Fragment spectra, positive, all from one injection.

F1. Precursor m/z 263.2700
[104.9919, 8]
[109.1010, 3]
[121.1012, 2]
[123.0800, 3]
[132.1380, 100] [C7H18NO+ (loss of C7H17NO)]
[137.0958, 3]
[203.1063, 2]
[217.1214, 3]
[217.1584, 3]
[227.1424, 2]
[245.1160, 4]
[245.1527, 8]
[245.1893, 3]
[245.2256, 4]
Interpretation: Ion formula probably C14H35N2O2+. (p = 0.74). tR 11.5 min.

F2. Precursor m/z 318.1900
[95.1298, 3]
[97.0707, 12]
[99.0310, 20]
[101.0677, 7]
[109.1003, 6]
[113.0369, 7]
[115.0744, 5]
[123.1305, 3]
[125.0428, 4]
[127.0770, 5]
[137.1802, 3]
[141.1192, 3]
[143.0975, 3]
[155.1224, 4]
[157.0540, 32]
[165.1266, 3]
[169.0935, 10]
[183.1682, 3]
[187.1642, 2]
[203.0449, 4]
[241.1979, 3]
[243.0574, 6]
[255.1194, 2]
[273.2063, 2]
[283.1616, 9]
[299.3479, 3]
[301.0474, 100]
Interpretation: The ion is C15H28NO6+. A better scan would help confirm this. Some main peaks are unassigned, so the spectrum may be mixed. tR 11.4 min.

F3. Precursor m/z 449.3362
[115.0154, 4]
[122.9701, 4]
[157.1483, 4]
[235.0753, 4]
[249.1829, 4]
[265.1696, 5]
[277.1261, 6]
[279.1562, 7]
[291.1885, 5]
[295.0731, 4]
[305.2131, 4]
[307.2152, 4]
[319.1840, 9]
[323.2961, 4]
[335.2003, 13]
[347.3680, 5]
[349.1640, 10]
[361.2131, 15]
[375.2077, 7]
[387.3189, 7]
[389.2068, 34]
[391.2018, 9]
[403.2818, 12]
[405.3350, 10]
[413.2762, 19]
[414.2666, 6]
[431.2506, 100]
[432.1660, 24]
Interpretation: Ion formula probably C26H45N2O4+. A better scan would help confirm this. tR 11.5 min.

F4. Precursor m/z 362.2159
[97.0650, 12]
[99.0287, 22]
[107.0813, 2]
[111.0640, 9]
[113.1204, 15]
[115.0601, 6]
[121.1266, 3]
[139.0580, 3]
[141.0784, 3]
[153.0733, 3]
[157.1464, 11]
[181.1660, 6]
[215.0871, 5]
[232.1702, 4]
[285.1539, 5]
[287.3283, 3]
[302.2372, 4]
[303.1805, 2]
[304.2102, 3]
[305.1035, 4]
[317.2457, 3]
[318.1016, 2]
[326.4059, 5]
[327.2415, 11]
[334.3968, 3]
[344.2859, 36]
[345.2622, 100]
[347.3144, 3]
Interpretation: The ion is C17H32NO7+. A better scan would help confirm this. tR 12.1 min.

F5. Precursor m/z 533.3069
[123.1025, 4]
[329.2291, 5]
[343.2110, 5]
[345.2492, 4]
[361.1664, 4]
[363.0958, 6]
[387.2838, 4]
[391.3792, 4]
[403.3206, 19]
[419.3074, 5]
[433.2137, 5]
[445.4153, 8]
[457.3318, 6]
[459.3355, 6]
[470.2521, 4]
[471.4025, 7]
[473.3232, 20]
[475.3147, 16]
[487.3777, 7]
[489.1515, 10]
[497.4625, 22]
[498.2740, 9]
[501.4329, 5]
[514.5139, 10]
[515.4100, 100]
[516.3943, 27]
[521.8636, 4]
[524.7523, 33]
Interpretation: Ion formula probably C30H45O8+. A better scan would help confirm this. tR 11.5 min.

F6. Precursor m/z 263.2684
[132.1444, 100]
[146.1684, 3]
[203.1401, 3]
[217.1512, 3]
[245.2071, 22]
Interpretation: Ion formula probably C14H35N2O2+. A better scan would help confirm this. Some main peaks are unassigned, so the spectrum may be mixed. tR 12.1 min.

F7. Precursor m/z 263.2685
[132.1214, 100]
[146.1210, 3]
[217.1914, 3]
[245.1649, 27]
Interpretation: Ion formula probably C14H35N2O2+. A better scan would help confirm this. Some main peaks are unassigned, so the spectrum may be mixed. tR 10.8 min.

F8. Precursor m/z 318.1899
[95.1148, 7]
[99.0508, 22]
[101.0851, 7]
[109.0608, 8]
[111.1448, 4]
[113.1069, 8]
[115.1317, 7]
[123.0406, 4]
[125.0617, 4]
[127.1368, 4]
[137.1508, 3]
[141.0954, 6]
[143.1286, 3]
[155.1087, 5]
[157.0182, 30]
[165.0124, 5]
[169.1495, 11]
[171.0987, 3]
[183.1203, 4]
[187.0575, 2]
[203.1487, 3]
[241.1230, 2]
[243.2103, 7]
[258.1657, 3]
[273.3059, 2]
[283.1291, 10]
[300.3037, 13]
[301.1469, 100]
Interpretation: The ion is C15H28NO6+. A better scan would help confirm this. Some main peaks are unassigned, so the spectrum may be mixed. tR 12.1 min.

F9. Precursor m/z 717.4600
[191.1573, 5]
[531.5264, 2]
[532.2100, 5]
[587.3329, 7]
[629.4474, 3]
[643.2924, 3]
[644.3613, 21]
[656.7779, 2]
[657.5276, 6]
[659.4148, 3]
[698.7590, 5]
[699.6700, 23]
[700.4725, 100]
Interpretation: Ion formula probably C42H61N4O6+. A better scan would help confirm this. Some main peaks are unassigned, so the spectrum may be mixed. tR 11.0 min.

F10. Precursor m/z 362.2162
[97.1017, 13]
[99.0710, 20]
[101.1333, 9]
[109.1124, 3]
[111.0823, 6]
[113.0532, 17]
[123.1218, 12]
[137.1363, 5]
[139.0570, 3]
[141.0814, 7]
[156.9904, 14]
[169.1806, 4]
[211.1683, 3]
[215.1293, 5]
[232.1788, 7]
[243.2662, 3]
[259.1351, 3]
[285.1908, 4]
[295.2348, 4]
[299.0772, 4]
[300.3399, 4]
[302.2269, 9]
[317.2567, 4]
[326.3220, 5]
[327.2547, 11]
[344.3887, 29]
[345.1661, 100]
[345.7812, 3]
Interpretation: The ion is C17H32NO7+. A better scan would help confirm this. tR 11.3 min.

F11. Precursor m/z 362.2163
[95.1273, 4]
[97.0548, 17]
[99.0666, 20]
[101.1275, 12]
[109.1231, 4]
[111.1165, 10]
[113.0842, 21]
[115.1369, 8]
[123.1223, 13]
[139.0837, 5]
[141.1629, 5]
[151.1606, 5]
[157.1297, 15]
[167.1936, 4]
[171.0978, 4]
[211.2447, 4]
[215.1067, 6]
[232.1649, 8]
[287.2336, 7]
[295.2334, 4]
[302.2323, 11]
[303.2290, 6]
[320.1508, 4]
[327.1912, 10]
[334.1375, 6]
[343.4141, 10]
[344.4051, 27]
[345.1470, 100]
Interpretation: The ion is C17H32NO7+. A better scan would help confirm this. tR 10.8 min.

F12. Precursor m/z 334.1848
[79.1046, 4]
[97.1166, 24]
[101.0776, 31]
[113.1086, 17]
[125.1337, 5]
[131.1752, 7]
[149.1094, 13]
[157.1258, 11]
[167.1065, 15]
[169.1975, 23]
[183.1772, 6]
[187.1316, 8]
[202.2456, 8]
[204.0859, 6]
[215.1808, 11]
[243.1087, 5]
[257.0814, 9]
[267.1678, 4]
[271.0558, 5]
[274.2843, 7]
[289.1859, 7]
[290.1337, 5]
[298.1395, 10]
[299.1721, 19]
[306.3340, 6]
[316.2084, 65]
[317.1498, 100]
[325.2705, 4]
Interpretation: The ion is C15H28NO7+. A better scan would help confirm this. tR 11.4 min.

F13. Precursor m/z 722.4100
[213.1512, 4]
[532.2757, 100] [C29H39N3NaO5+ (loss of C13H18O)]
[533.2640, 16]
[592.3116, 6] [C35H43N3NaO4+ (loss of C7H14O2)]
[662.4724, 4]
[687.5471, 4]
[703.6394, 3]
[704.4866, 9]
[705.4617, 28]
Interpretation: Ion formula probably C42H57N3NaO6+. A better scan would help confirm this. (p = 0.71). tR 10.9 min.
Candidates for C42H57N3O6 [M+Na]+, with the chance of each: Antioxidant TH-1790, Cc1cc(C(C)(C)C)c(O)c(C)c1Cn1c(=O)n(Cc2c(C)cc(C(C)(C)C)c(O)c2C)c(=O)n(Cc2c(C)cc(C(C)(C)C)c(O)c2C)c1=O, p=0.30; CCc1cc(Cn2c(=O)n(Cc3cc(CC)c(O)c(C(C)(C)C)c3)c(=O)n(Cc3cc(CC)c(O)c(C(C)(C)C)c3)c2=O)cc(C(C)(C)C)c1O, p=0.03; CC(C)c1cc(Cn2c(=O)n(Cc3cc(C(C)C)c(O)c(C(C)C)c3)c(=O)n(Cc3cc(C(C)C)c(O)c(C(C)C)c3)c2=O)cc(C(C)C)c1O, p=0.03; other, p=0.64

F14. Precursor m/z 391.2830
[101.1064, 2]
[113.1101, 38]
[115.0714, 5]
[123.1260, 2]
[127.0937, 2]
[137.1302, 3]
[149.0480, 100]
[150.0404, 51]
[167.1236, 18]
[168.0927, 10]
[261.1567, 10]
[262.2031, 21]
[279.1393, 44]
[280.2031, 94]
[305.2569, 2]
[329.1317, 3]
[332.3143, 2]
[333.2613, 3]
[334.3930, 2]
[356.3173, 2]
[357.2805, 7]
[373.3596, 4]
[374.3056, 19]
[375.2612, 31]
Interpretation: The ion is C24H39O4+. A better scan would help confirm this. Some main peaks are unassigned, so the spectrum may be mixed. tR 11.6 min.

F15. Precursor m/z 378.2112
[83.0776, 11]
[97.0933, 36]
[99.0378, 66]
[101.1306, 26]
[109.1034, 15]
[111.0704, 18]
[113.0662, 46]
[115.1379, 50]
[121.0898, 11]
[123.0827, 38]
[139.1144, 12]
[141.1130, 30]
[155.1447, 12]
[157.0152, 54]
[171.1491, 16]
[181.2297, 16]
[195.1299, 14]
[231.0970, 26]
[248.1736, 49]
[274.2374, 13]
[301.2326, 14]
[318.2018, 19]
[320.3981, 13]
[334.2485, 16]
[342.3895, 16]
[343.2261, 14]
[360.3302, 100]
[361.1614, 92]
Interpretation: Small ions: 171.1491 C9H19N2O+, 141.1130 C6H13N4+. No confident formula. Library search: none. tR 10.4 min.

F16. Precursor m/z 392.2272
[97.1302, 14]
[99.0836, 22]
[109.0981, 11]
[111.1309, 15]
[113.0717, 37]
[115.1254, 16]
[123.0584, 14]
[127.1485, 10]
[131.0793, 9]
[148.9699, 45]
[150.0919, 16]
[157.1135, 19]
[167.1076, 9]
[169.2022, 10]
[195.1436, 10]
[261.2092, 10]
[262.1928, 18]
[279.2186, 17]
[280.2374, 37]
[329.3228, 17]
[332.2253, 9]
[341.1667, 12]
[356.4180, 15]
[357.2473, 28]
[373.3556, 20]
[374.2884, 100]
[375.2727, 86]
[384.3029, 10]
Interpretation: Small ions: 127.1485 C9H19+. No confident formula. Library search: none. tR 10.7 min.

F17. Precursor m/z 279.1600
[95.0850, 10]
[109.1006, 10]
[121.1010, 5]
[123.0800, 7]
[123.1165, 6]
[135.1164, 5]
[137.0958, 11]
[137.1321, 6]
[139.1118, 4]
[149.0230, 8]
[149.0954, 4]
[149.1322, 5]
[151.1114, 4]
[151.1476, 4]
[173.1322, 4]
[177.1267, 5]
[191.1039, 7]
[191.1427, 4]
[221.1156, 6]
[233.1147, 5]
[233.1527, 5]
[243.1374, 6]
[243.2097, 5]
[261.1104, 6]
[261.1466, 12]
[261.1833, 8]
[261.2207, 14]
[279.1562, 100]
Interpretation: Small ions: 173.1322 C13H17+, 151.1476 C11H19+, 151.1114 C10H15O+, 149.1322 C11H17+, 139.1118 C9H15O+, 137.1321 C10H17+, 137.0958 C9H13O+, 135.1164 C10H15+, 123.1165 C9H15+, 123.0800 C8H11O+, 121.1010 C9H13+, 109.1006 C8H13+, 95.0850 C7H11+. No confident formula. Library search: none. tR 12.0 min.

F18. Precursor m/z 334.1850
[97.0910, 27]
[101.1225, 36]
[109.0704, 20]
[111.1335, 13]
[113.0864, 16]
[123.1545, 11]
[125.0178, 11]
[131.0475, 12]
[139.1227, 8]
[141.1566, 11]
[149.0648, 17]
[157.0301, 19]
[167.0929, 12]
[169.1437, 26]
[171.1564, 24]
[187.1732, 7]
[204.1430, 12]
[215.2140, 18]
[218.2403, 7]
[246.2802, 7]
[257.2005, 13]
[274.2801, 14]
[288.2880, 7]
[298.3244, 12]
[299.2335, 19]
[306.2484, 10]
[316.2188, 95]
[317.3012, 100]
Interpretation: Small ions: 169.1437 C8H17N4+, 139.1227 C8H15N2+. No confident formula. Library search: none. tR 10.5 min.

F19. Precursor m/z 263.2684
[95.0850, 2]
[104.9919, 10]
[109.1008, 3]
[121.1008, 3]
[123.0801, 3]
[123.1167, 3]
[132.1380, 100] [C7H18NO+ (loss of C7H17NO)]
[137.0958, 3]
[203.1064, 3]
[217.1221, 2]
[217.1586, 3]
[245.1165, 3]
[245.1528, 6]
[245.2258, 7]
Interpretation: Ion formula probably C14H35N2O2+. (p = 0.74). tR 11.2 min.

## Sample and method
Acquired on: LTQ Velos ETD
Run type: pooled QC
Method: LC-MS/MS lipidomics, positive mode
Title: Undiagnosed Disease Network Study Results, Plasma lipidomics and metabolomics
